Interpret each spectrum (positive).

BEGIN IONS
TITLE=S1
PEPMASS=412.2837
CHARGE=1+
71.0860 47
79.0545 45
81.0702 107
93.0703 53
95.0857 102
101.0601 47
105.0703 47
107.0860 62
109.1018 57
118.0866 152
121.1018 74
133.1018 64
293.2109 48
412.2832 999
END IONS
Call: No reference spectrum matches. Formula candidates: C19H43NO6P+ (100% of fragment height); C26H38NO3+ (96% of fragment height). Low-mass fragments fit 133.1018 C10H13+, 121.1018 C9H13+, 118.0866 C5H12NO2+, 109.1018 C8H13+, 107.0860 C8H11+, 105.0703 C8H9+, 101.0601 C5H9O2+, 95.0857 C7H11+, 93.0703 C7H9+, 81.0702 C6H9+, 79.0545 C6H7+, 71.0860 C5H11+. Eluted at 4.2 min.

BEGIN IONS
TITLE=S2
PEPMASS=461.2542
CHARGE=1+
69.0703 172 C5H9+
71.0496 248 C4H7O+
95.0858 212 C7H11+
99.0443 740 C5H7O2+
105.0701 183 C8H9+
107.0858 196 C8H11+
133.1017 208 C10H13+
147.1175 189 C11H15+
159.1173 182 C12H15+
180.1024 999
247.1694 507 C16H23O2+
273.2219 201 C19H29O+
444.3112 584
461.2519 226 C26H37O7+ (precursor)
END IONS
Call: Best ion formula, uncertain: C26H37O7+. This ion alone may not settle the call. Estimated probability 0.75. Eluted at 3.6 min.

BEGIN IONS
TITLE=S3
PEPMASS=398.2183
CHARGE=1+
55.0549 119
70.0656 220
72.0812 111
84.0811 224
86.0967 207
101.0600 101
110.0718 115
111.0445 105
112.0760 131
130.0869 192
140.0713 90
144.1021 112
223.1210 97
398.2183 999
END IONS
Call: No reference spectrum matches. Formula candidates: C20H32NO7+ (87% of fragment height). Assuming C20H32NO7+: fragment formulas: 111.0445 C6H7O2+, 101.0600 C5H9O2+, 55.0549 C4H7+. Eluted at 2.0 min.

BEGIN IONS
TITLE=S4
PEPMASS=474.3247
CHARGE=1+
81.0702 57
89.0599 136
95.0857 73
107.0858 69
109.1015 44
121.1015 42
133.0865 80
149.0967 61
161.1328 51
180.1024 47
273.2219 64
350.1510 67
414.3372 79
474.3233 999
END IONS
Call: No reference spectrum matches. Formula: undetermined. Low-mass fragments fit 161.1328 C12H17+, 149.0967 C10H13O+, 133.0865 C6H13O3+, 121.1015 C9H13+, 109.1015 C8H13+, 107.0858 C8H11+, 95.0857 C7H11+, 89.0599 C4H9O2+, 81.0702 C6H9+. Eluted at 4.1 min.

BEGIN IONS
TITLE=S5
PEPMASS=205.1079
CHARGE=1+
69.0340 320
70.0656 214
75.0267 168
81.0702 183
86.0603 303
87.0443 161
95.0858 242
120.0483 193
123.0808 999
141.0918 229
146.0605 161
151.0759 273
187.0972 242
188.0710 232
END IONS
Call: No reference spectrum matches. Formula: undetermined. Neutral losses: H2O to 187.0972, 3 H2O to 151.0759, CH2O2 + H2O to 141.0918. Low-mass fragments fit 141.0918 C8H13O2+, 95.0858 C7H11+, 87.0443 C4H7O2+, 86.0603 C4H8NO+, 81.0702 C6H9+, 70.0656 C4H8N+, 69.0340 C4H5O+. Eluted at 1.8 min.

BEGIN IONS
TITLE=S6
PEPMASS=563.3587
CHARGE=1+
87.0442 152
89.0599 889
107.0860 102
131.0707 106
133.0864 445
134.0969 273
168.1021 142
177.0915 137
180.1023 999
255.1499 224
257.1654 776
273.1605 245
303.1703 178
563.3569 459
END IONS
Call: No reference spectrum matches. Formula: undetermined. Low-mass fragments fit 134.0969 C9H12N+, 133.0864 C6H13O3+, 131.0707 C6H11O3+, 107.0860 C8H11+, 89.0599 C4H9O2+, 87.0442 C4H7O2+. Eluted at 3.9 min.

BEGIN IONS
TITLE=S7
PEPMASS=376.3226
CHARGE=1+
81.0702 942 C6H9+
86.0967 608 C5H12N+
93.0700 446 C7H9+
95.0857 999 C7H11+
107.0859 569 C8H11+
109.1015 794 C8H13+
121.1016 694 C9H13+
135.1174 887 C10H15+
149.1331 653 C11H17+
163.1484 457 C12H19+
195.1388 400 C12H19O2+
359.2210 550
359.2950 774 C24H39O2+ (loss of NH3)
376.3213 879 C24H42NO2+ (precursor)
END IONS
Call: Likely formula C24H41NO2 ([M+H]+, ion C24H42NO2+). Likely class: Steroids and steroid derivatives. Estimated probability 0.83. Eluted at 4.4 min.
Possible structures for C24H41NO2 [M+H]+ (probability): CC(CCC(=O)O)C1CCC2C3CCC4CC(N)CCC4(C)C3CCC12C (in silico): 0.11 | CC(CCC(=O)O)C1C(N)CC2C3CCC4CCCCC4(C)C3CCC21C: 0.04 | CC(C(N)CC(=O)O)C1CCC2C3CCC4CCCCC4(C)C3CCC12C: 0.03 | CC(CCC(=O)ON)C1CCC2C3CCC4CCCCC4(C)C3CCC12C: 0.03 | something else: 0.79

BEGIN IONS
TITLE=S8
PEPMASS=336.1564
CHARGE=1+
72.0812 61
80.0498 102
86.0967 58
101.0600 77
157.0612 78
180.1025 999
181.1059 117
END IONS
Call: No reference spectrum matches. Formula candidates: C16H22N3O5+ (100% of fragment height). Top candidate: [M+H]+ of C16H21N3O5. Assuming C16H22N3O5+: assigned ions: 180.1025 C10H14NO2+, 157.0612 C6H9N2O3+, 101.0600 C5H9O2+, 86.0967 C5H12N+, 80.0498 C5H6N+, 72.0812 C4H10N+. Eluted at 2.2 min.

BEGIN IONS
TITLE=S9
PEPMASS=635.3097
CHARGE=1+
55.0549 118 C4H7+
70.0655 204 C4H8N+
72.0812 143 C4H10N+
83.0858 114 C6H11+
84.0810 115 C5H10N+
86.0967 199 C5H12N+
91.8874 130
120.0811 115 C8H10N+
180.1023 999 C10H14NO2+
212.0657 123
224.0663 196 C9H10N3O4+
343.1295 272 C18H19N2O5+
345.1560 131
510.2242 232 C27H32N3O7+
END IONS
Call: Likely formula C34H42N4O8 ([M+H]+, ion C34H43N4O8+). A better scan would help confirm this. Estimated probability 0.87. Eluted at 3.4 min.

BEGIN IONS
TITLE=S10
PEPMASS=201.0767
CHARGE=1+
86.0967 88
109.0652 107 C7H9O+ (loss of C2H4O4)
115.9797 104
126.0918 94
131.9748 225
137.0603 130 C8H9O2+ (loss of CH2O2 + H2O)
154.0867 156
155.0707 999 C8H11O3+ (loss of CH2O2)
156.0741 99
156.1022 142
159.9695 111
167.0707 88
184.0975 119
201.0766 95 C9H13O5+ (precursor)
END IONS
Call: Likely formula C9H12O5 ([M+H]+, ion C9H13O5+). Estimated probability 0.75. Eluted at 1.1 min.

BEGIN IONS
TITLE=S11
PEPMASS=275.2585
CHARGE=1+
57.0705 581 C4H9+
59.0497 999 C3H7O+
71.0859 587 C5H11+
85.1015 486 C6H13+
88.0760 115
89.0600 110
91.8874 165
93.0701 104 C7H9+
95.0858 198 C7H11+
102.0918 117
107.0705 107 C4H11O3+
107.0859 118 C8H11+
121.1013 190 C9H13+
157.0497 572
END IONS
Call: [M+H]+ of C16H34O3; probably 6-(6-hydroxy-5,5-dimethylhexoxy)-2,2-dimethylhexan-1-ol, CC(C)(CO)CCCCOCCCCC(C)(C)CO or a near isomer. Estimated probability 0.74. Eluted at 6.1 min.
Possible structures for C16H34O3 [M+H]+ (probability): 6-(6-hydroxy-5,5-dimethylhexoxy)-2,2-dimethylhexan-1-ol, CC(C)(CO)CCCCOCCCCC(C)(C)CO: 0.45 | something else: 0.55

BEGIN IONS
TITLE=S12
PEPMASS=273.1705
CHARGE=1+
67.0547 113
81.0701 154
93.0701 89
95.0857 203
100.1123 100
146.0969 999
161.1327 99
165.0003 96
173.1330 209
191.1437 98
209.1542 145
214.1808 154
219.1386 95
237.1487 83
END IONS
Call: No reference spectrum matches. Formula: undetermined. Neutral losses: CH2O2 + H2O to 209.1542. Low-mass fragments fit 146.0969 C10H12N+, 100.1123 C6H14N+, 95.0857 C7H11+, 93.0701 C7H9+, 81.0701 C6H9+, 67.0547 C5H7+. Eluted at 3.0 min.

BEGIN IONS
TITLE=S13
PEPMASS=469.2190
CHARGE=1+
70.0656 398 C4H8N+
84.0811 465 C5H10N+
86.0968 457 C5H12N+
120.0812 314 C8H10N+
138.0920 216 C8H12NO+
150.0919 257 C9H12NO+
166.0868 424 C9H12NO2+
180.1026 515 C10H14NO2+
210.1130 222 C11H16NO3+
236.0924 616 C12H14NO4+
254.1027 710 C12H16NO5+
308.1142 357 C15H18NO6+
314.1239 999 C14H20NO7+
326.1245 304 C15H20NO7+
END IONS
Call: Likely formula C22H32N2O9 ([M+H]+, ion C22H33N2O9+). Estimated probability 0.74. Eluted at 3.0 min.

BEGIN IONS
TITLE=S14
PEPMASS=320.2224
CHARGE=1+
69.0703 30 C5H9+
72.0812 687 C4H10N+
73.0846 45
81.0702 55 C6H9+
95.0857 61 C7H11+
98.0602 32 C5H8NO+
109.1015 45 C8H13+
119.0859 44 C9H11+
121.1014 33 C9H13+
123.0444 82 C7H7O2+
147.1172 33 C11H15+
320.2226 999 C19H30NO3+ (precursor)
END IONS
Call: Composition C19H30NO3+; not identified further. A better scan would help confirm this. Estimated probability 0.91. Eluted at 4.4 min.

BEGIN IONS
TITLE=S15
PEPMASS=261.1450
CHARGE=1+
84.0447 353 C4H6NO+
86.0967 999 C5H12N+
100.0759 216 C5H10NO+
109.0288 144 C6H5O2+
130.0504 145 C5H8NO3+
132.1024 659 C6H14NO2+
188.0712 241
198.1133 148 C10H16NO3+ (loss of CH5NO2)
202.1446 79 C10H20NO3+ (loss of CHNO2)
208.0974 170 C11H14NO3+ (loss of 2 H2O + NH3)
226.1078 51 C11H16NO4+ (loss of H2O + NH3)
234.0765 393
244.1185 181 C11H18NO5+ (loss of NH3)
261.1450 178 C11H21N2O5+ (precursor)
END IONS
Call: [M+H]+ of C11H20N2O5; probably gamma-Glutamylleucine, CC(C)CC(NC(=O)CCC(N)C(=O)O)C(=O)O or a near isomer. Likely class: Carboxylic acids and derivatives. Estimated probability 0.79. Eluted at 1.2 min.
Possible structures for C11H20N2O5 [M+H]+ (probability): gamma-Glutamylleucine, CC(C)CC(NC(=O)CCC(N)C(=O)O)C(=O)O: 0.79 | gamma-Glu-Ile, CCC(C)C(NC(=O)CCC(N)C(=O)O)C(=O)O: 0.09 | something else: 0.12

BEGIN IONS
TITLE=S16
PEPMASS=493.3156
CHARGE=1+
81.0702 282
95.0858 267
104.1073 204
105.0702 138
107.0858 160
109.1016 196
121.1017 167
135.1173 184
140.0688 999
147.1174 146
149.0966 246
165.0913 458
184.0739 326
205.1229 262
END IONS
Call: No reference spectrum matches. Formula: undetermined. Low-mass fragments fit 149.0966 C10H13O+, 147.1174 C11H15+, 135.1173 C10H15+, 121.1017 C9H13+, 109.1016 C8H13+, 107.0858 C8H11+, 105.0702 C8H9+, 104.1073 C5H14NO+, 95.0858 C7H11+, 81.0702 C6H9+. Eluted at 4.9 min.

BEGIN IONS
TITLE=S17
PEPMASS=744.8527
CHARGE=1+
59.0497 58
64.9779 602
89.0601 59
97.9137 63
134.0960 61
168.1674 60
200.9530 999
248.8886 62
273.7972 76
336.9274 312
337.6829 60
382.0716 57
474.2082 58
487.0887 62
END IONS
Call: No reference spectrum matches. Formula: undetermined. Low-mass fragments fit 89.0601 C4H9O2+, 59.0497 C3H7O+. Eluted at 6.8 min.

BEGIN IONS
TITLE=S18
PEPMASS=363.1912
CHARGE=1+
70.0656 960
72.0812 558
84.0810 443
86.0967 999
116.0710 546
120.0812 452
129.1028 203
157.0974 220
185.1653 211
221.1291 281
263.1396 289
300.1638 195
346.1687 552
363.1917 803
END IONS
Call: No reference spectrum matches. Formula candidates: C19H27N2O5+ (83% of fragment height). Assuming C19H27N2O5+: peaks explained: 263.1396 C14H19N2O3+, 221.1291 C12H17N2O2+, 185.1653 C10H21N2O+, 157.0974 C7H13N2O2+, 129.1028 C6H13N2O+, 120.0812 C8H10N+, 116.0710 C5H10NO2+, 86.0967 C5H12N+, 84.0810 C5H10N+, 72.0812 C4H10N+, 70.0656 C4H8N+. Eluted at 2.4 min.

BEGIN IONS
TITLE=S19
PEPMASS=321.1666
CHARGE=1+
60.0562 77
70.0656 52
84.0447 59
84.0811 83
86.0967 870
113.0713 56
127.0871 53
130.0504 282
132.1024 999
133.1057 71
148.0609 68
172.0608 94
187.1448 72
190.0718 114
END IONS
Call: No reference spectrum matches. Formula candidates: C13H25N2O7+ (86% of fragment height). Low-mass fragments fit 148.0609 C5H10NO4+, 132.1024 C6H14NO2+, 130.0504 C5H8NO3+, 127.0871 C6H11N2O+, 113.0713 C5H9N2O+, 86.0967 C5H12N+, 84.0811 C5H10N+, 84.0447 C4H6NO+, 70.0656 C4H8N+. Eluted at 0.4 min.

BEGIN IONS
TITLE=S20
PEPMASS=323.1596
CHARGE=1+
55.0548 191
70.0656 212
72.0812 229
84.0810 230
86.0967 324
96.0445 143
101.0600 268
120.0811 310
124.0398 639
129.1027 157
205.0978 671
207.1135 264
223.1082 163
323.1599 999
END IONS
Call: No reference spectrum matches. Formula candidates: C16H23N2O5+ (97% of fragment height). Top candidate: [M+H]+ of C16H22N2O5. Assuming C16H23N2O5+: peaks explained: 223.1082 C11H15N2O3+, 207.1135 C11H15N2O2+, 205.0978 C11H13N2O2+, 129.1027 C6H13N2O+, 124.0398 C6H6NO2+, 120.0811 C8H10N+, 101.0600 C5H9O2+, 96.0445 C5H6NO+, 86.0967 C5H12N+, 84.0810 C5H10N+, 72.0812 C4H10N+, 70.0656 C4H8N+, 55.0548 C4H7+. Neutral losses: C8H13NO5 to 120.0811. Eluted at 1.1 min.

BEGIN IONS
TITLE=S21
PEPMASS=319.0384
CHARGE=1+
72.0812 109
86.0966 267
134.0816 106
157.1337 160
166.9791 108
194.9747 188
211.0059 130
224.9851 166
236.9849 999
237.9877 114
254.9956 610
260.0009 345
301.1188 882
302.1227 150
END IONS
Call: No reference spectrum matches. Formula: undetermined. Low-mass fragments fit 86.0966 C5H12N+, 72.0812 C4H10N+. Eluted at 1.4 min.

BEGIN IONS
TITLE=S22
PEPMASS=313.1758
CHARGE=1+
70.0655 168 C4H8N+
72.0812 247 C4H10N+
95.0606 116 C5H7N2+
101.0600 153 C5H9O2+
110.0716 384
116.0710 436 C5H10NO2+
118.0866 174 C5H12NO2+
156.0771 129
171.1496 249 C9H19N2O+
195.0659 113 C10H11O4+
195.1136 157 C10H15N2O2+
213.1239 105 C10H17N2O3+
268.2023 272
313.1763 999 C15H25N2O5+ (precursor)
END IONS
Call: Best ion formula, uncertain: C15H25N2O5+. A better scan would help confirm this. Estimated probability 0.72. Eluted at 1.1 min.

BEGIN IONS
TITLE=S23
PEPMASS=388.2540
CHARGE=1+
58.9660 55
83.8689 56
89.0600 999 C4H9O2+ from *CCOCCO
133.0863 543 C6H13O3+ from *CCOCCOCCO
142.1395 72
163.9510 67
177.1128 139 C8H17O4+ from *CCOCCOCCOCCO
347.4063 84
371.2287 172 C16H35O9+ (loss of NH3)
END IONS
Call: [M+NH4]+ of C16H34O9, probably Octaethylene glycol, OCCOCCOCCOCCOCCOCCOCCOCCO. Likely class: Organooxygen compounds. Estimated probability 0.88. Eluted at 7.0 min.
Possible structures for C16H34O9 [M+NH4]+ (probability): Octaethylene glycol, OCCOCCOCCOCCOCCOCCOCCOCCO: 0.88 | something else: 0.12

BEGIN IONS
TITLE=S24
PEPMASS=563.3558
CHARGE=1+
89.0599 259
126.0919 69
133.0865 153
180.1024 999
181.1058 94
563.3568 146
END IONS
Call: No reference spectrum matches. Formula candidates: C27H51N2O10+ (88% of fragment height). Low-mass fragments fit 133.0865 C6H13O3+, 126.0919 C7H12NO+, 89.0599 C4H9O2+. Eluted at 3.5 min.

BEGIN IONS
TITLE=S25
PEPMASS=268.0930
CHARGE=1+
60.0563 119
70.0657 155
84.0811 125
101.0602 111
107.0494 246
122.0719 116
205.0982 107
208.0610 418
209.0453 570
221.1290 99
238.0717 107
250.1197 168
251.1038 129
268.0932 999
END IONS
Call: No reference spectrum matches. Formula candidates: C11H14N3O5+ (66% of fragment height). Top candidate: [M+H]+ of C11H13N3O5. Assuming C11H14N3O5+: peaks explained: 209.0453 C10H9O5+, 208.0610 C10H10NO4+, 122.0719 C6H8N3+, 107.0494 C7H7O+, 101.0602 C5H9O2+, 84.0811 C5H10N+, 70.0657 C4H8N+. Eluted at 1.8 min.

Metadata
Organism or sample type: Homo sapiens
Mass spectrometer: Q Exactive
Study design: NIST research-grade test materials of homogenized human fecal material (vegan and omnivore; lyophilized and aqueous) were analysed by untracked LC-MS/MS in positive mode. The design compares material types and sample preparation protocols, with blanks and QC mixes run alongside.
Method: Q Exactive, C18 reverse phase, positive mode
Extract: methanol-water (1:1)
Material form: lyophilized
Treatment: vegan diet
Material: feces
Study: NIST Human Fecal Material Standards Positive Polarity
